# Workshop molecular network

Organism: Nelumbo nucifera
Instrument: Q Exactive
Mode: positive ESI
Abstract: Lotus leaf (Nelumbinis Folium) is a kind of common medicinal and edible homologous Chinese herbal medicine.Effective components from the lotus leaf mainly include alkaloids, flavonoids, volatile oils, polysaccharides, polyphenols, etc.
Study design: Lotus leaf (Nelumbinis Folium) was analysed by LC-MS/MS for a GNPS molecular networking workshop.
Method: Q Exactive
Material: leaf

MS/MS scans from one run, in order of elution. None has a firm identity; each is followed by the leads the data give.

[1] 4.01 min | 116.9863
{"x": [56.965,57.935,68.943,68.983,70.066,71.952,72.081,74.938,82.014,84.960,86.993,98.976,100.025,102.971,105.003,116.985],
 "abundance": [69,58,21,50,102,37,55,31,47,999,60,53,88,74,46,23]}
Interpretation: Reads as inorganic or metal-containing ion. Confidence 0.80.

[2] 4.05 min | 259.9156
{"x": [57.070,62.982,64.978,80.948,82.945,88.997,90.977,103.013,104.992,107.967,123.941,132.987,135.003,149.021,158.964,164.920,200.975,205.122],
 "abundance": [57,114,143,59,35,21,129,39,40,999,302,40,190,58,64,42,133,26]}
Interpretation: Reads as inorganic or metal-containing ion. Confidence 0.80.

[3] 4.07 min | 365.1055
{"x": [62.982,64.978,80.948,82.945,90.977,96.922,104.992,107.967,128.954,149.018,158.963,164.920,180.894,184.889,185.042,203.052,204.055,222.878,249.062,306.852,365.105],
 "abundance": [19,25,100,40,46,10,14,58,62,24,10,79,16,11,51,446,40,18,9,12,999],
 "ann": ["","","","","","","","","","","","","","","C6H10NaO5+","C6H12NaO6+","","","","","precursor"]}
Interpretation: Ion C12H22NaO11+, likely [M+Na]+ of C12H22O11; structure open. Likely class: Organooxygen compounds. Confidence 0.87.

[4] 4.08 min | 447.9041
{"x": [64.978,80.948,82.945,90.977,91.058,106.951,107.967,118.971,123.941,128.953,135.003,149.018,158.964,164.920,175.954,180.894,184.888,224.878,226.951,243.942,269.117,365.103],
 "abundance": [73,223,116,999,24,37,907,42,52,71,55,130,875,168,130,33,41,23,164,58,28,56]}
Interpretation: Reads as inorganic or metal-containing ion. Confidence 0.80.

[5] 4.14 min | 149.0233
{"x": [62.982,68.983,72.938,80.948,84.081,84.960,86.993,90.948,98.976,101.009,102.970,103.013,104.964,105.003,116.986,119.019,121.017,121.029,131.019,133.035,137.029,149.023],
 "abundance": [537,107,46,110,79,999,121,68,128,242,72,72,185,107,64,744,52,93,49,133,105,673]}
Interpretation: The ion is C8H5O3+. Possibly formed in the source. Some main peaks are unassigned, so the spectrum may be mixed.

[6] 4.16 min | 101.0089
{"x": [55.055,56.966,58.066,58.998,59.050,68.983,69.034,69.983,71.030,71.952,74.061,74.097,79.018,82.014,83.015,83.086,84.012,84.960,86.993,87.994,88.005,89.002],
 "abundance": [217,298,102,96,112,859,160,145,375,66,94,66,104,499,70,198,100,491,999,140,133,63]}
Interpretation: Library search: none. No confident formula. Precursor loses CH4O to 68.983.

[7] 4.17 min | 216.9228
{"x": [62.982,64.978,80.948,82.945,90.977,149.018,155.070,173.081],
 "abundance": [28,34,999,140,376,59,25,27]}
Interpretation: Likely salt cluster ion: C2O2ClF3Na3+. Confidence 0.97.

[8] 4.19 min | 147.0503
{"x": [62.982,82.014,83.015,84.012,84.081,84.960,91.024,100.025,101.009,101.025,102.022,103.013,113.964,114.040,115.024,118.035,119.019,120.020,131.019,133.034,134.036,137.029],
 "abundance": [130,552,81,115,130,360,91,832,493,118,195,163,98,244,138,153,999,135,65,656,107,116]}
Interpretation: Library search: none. No confident formula. Precursor loses C2H4 to 119.019, CH4O to 115.024, C2H6O to 101.009.

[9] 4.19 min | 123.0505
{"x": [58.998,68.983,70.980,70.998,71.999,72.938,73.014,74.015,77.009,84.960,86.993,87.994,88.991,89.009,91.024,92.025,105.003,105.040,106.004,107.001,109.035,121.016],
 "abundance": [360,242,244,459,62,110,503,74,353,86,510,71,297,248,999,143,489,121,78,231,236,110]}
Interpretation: Likely magnesium adduct ion: MgC2H11O4+. Confidence 0.64.

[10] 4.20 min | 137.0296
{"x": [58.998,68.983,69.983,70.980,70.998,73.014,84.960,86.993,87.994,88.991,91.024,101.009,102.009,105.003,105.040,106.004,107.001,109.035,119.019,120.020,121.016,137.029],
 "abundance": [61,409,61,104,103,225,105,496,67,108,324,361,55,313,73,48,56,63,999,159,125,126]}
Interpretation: Likely magnesium adduct ion: MgC2H9O5+. Confidence 0.80.

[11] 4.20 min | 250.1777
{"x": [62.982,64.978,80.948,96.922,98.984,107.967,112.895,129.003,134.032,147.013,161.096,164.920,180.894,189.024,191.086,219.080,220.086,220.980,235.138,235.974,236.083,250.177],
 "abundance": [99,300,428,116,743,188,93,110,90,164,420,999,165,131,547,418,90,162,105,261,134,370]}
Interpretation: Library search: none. No confident formula.

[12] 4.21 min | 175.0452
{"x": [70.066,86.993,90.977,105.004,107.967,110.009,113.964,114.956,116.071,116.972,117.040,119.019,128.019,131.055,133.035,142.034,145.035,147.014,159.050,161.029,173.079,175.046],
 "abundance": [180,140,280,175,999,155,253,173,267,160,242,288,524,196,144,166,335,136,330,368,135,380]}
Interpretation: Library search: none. No confident formula. Precursor loses C2H4 to 147.014, CH2O to 145.035, C2H2O to 133.035, CO2 to 131.055.

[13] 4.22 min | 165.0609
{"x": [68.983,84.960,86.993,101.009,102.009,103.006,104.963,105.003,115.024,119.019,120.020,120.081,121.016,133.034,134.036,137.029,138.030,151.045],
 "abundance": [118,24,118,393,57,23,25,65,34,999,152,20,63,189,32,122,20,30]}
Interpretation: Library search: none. No confident formula. Precursor loses C2H4 to 137.029, CH4O to 133.034, C2H6O to 119.019.

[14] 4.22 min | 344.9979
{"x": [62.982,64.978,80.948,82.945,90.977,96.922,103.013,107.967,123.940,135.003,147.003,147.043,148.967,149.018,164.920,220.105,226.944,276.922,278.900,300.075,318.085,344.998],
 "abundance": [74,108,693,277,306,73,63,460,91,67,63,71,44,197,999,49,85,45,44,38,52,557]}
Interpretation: Reads as inorganic or metal-containing ion. Confidence 0.80.

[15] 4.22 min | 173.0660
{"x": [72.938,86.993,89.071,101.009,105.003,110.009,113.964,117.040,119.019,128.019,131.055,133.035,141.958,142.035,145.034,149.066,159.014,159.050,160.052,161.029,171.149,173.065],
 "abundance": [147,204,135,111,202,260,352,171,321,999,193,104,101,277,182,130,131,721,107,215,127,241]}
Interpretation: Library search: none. No confident formula. Precursor loses C2H4 to 145.034, C2H2O to 131.055, C5H8 to 105.003. Low-mass fragments fit 89.071 C3H9N2O+.

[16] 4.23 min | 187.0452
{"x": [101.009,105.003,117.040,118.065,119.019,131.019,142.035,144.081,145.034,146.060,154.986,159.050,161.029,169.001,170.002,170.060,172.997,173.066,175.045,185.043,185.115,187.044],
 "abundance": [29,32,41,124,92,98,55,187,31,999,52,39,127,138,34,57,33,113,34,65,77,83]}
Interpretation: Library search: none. No confident formula.

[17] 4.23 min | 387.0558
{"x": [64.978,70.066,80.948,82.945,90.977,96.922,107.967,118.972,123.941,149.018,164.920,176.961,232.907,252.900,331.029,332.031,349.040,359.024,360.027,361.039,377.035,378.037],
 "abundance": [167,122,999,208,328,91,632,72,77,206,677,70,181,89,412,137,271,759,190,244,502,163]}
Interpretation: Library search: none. No confident formula. Low-mass fragments fit 70.066 C4H8N+.

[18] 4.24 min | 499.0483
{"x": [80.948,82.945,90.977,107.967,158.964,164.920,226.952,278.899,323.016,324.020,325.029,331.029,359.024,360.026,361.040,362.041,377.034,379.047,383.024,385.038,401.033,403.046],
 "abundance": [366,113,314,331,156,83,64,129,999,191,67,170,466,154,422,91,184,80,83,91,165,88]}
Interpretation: Ion C21H16NaO13+, likely [M+Na]+ of C21H16O13; structure open.

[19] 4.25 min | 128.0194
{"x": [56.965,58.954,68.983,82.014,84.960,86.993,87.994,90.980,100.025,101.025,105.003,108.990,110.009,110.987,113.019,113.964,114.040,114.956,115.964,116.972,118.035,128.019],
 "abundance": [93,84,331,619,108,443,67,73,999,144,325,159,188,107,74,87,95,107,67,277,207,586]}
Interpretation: Likely magnesium adduct ion: MgC3H6NO3+. Confidence 0.92.

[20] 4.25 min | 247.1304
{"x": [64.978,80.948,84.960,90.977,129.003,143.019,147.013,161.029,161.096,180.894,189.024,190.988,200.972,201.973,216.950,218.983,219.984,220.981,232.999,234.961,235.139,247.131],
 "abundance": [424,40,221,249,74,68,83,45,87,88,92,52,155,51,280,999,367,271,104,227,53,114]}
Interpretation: Ion formula probably C13H20NaO3+. Possibly formed in the source. Some main peaks are unassigned, so the spectrum may be mixed.

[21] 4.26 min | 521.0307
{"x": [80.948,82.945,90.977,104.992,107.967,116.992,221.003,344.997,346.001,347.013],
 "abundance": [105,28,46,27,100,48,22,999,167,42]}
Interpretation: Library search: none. No confident formula.

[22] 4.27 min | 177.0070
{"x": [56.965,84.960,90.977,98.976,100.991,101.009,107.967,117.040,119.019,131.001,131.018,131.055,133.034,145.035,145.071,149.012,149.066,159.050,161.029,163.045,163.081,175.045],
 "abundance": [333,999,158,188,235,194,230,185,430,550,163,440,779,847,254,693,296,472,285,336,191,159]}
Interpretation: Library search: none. No confident formula. Precursor loses CO to 149.012, CH2O2 to 131.001.
